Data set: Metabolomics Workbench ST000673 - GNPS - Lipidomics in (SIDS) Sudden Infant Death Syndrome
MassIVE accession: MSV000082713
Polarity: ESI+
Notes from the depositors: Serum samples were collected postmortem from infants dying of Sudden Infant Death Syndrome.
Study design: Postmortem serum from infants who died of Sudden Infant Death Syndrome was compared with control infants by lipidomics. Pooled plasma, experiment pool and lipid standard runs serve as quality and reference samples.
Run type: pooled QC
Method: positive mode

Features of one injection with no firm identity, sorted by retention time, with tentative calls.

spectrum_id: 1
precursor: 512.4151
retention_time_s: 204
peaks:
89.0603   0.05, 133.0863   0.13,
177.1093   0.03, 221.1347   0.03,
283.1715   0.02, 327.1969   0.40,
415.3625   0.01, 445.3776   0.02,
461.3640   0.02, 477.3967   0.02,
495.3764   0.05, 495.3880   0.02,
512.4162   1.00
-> Best ion formula, uncertain: C26H58NO8+. This spectrum alone may not be enough to confirm it.

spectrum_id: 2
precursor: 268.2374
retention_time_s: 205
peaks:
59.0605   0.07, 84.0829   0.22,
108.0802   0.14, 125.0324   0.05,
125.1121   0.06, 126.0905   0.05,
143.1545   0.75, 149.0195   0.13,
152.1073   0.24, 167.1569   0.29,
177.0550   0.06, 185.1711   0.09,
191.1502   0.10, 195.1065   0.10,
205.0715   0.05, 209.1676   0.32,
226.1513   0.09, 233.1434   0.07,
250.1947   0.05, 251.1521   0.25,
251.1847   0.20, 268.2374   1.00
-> Fragments with one fitting formula: 143.1545 C8H19N2+, 59.0605 C2H7N2+.

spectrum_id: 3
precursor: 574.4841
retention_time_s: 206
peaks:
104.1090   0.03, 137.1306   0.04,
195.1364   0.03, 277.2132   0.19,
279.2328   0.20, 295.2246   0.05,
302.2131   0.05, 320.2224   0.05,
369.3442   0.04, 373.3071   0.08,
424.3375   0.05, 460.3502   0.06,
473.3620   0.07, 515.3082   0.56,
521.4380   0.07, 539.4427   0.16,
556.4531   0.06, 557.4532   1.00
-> The ion is C36H64NO4+. This scan alone may not settle the call.

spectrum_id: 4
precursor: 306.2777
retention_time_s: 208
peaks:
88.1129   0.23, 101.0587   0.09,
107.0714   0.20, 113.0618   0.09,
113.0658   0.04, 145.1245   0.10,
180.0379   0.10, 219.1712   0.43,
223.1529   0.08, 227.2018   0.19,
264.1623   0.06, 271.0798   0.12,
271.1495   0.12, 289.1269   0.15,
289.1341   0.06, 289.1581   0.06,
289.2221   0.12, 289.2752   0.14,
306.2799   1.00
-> Fragments with one fitting formula: 107.0714 C4H11O3+, 88.1129 C5H14N+.

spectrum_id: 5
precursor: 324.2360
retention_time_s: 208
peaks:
69.0714   0.02, 83.0848   0.01 = C6H11+,
88.1130   0.01 = C5H14N+, 95.0882   0.01,
109.1015   0.01 = C8H13+, 112.0763   0.20 = C6H10NO+,
123.1161   0.04 = C9H15+, 146.0634   0.16 = C6H12NOS+ (loss of C13H22),
179.1768   0.02, 212.1166   0.01,
223.1065   0.02, 241.1596   0.01,
242.2376   0.01, 247.2465   0.01,
282.1799   0.01, 289.2510   0.01,
307.1913   0.01, 324.2354   1.00 = precursor
-> Best ion formula, uncertain: C19H34NOS+.

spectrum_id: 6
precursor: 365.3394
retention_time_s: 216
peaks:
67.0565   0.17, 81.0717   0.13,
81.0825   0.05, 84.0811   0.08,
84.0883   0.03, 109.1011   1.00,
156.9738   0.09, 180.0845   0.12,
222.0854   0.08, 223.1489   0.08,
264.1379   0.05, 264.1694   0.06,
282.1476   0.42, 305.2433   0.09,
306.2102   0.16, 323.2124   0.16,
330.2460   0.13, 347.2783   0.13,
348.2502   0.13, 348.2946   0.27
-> Fragments with one fitting formula: 109.1011 C8H13+, 84.0811 C5H10N+.

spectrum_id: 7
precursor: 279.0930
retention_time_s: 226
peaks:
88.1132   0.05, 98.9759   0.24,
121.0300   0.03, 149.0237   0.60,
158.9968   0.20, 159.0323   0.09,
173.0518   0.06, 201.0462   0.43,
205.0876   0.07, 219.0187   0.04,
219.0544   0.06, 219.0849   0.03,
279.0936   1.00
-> The ion is C18H16OP+.

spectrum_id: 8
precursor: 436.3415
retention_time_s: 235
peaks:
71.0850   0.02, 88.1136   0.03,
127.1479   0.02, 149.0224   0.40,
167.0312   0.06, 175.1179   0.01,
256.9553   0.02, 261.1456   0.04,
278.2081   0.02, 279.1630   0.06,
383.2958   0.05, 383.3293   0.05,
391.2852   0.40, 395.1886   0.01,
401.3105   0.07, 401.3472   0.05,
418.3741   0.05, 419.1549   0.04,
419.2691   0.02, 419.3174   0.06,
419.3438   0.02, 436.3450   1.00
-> The ion is C26H46NO4+. This scan alone may not settle the call.
